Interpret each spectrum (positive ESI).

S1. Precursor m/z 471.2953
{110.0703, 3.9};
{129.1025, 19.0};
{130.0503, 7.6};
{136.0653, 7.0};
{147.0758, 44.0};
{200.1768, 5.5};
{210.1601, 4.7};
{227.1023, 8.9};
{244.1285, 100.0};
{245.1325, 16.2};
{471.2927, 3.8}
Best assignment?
Best ion formula, uncertain: C21H39N6O6+. Confidence 0.80. It comes off at 21 s.
Peaks:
471.2927: C21H39N6O6+ (precursor)
244.1285: C10H18N3O4+
210.1601: C11H20N3O+
200.1768: C10H22N3O+
147.0758: C5H11N2O3+
130.0503: C5H8NO3+
129.1025: C6H13N2O+

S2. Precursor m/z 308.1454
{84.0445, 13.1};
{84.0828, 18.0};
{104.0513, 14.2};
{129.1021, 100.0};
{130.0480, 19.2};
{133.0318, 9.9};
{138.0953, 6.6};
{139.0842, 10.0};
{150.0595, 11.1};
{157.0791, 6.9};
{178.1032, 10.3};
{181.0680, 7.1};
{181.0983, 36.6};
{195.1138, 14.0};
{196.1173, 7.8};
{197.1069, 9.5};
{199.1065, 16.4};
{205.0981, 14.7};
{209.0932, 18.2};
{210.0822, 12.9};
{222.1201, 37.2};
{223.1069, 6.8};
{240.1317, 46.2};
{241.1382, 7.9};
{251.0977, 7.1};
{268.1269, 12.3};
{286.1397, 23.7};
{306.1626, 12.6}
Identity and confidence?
Ranked ion formulas (unconfirmed): C11H22N3O7+, score 0.11. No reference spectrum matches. It comes off at 132 s.

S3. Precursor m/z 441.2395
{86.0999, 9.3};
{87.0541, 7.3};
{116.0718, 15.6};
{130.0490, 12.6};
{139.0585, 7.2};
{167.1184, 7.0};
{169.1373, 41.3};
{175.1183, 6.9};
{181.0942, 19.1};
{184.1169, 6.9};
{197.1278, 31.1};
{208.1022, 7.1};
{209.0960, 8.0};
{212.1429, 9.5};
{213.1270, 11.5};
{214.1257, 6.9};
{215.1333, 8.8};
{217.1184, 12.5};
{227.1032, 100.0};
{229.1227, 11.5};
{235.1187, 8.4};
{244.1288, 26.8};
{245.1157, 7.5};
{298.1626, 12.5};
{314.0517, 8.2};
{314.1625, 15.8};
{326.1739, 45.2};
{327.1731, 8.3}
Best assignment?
Fragments with one fitting formula: 116.0718 C5H10NO2+, 87.0541 C3H7N2O+. No confident formula. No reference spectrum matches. It comes off at 145 s.

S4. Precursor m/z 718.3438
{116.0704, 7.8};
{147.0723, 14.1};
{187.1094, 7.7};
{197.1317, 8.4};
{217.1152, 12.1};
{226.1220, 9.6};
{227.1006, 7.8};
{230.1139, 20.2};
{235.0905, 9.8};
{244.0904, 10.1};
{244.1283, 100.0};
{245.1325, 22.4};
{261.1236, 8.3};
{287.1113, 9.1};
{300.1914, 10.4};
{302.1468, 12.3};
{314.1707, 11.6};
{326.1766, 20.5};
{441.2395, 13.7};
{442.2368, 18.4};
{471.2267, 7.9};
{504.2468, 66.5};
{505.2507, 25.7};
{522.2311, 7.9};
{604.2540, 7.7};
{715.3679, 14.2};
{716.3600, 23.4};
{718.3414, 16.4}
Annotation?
Fragments with one fitting formula: 116.0704 C5H10NO2+. No confident formula. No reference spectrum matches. It comes off at 178 s.

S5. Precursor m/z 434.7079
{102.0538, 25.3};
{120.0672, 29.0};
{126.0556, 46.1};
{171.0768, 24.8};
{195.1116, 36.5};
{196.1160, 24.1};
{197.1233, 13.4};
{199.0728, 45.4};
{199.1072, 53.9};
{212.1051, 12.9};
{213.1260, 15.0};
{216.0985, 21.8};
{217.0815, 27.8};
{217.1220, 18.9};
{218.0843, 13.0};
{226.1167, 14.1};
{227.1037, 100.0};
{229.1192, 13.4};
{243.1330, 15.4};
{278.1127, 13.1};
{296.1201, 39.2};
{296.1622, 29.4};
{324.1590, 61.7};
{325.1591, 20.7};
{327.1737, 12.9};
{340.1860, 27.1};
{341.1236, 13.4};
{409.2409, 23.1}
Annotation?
Fragments with one fitting formula: 102.0538 C4H8NO2+. No confident formula. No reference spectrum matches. It comes off at 179 s.

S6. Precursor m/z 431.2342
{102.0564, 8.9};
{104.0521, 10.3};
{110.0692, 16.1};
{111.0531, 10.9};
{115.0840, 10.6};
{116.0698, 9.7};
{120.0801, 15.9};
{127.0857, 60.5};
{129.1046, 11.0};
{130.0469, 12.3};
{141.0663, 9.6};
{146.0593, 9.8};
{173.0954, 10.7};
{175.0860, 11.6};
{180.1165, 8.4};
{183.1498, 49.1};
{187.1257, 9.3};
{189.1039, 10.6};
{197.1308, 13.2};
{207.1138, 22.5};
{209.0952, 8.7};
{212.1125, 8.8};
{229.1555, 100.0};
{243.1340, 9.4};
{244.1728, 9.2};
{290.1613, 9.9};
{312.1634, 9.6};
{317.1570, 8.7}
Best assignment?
Fragments with one fitting formula: 116.0698 C5H10NO2+, 102.0564 C4H8NO2+. No confident formula. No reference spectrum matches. It comes off at 194 s.

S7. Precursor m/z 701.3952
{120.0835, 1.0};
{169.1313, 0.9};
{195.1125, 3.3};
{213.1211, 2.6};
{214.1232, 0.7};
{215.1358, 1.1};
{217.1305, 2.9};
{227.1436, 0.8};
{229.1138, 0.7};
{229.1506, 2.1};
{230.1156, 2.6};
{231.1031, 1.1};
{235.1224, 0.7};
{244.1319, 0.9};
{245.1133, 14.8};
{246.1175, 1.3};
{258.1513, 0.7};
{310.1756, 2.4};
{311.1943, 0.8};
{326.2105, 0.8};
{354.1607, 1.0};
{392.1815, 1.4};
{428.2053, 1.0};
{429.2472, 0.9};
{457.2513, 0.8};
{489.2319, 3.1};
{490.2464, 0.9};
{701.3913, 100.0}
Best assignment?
[M+Na]+ of C30H62O16; best candidate, uncertain: HO-PEG15-OH, OCCOCCOCCOCCOCCOCCOCCOCCOCCOCCOCCOCCOCCOCCOCCO. Likely class: Organooxygen compounds. This ion alone may not settle the call. Confidence 0.67. It comes off at 207 s.
Peaks:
701.3913: C30H62NaO16+ (precursor)
231.1031: C14H15O3+
227.1436: C16H19O+

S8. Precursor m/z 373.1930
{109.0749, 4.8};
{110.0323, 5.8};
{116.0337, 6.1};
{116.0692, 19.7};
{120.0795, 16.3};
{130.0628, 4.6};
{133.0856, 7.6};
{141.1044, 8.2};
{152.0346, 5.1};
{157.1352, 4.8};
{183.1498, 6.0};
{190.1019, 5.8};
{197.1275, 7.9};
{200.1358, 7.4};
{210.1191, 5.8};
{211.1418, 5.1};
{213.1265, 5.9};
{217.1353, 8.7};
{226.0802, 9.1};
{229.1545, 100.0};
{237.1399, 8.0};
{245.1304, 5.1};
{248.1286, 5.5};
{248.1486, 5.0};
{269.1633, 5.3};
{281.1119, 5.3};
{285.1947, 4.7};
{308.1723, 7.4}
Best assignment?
Fragments with one fitting formula: 116.0692 C5H10NO2+, 116.0337 C4H6NO3+. No confident formula. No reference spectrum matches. It comes off at 209 s.

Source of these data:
Acquired on: maXis
This injection: setting: bioreactor; time: 0 h; treatment: Chenodeoxycholic acid
Dataset: Bile Acid Bioreactor Samples
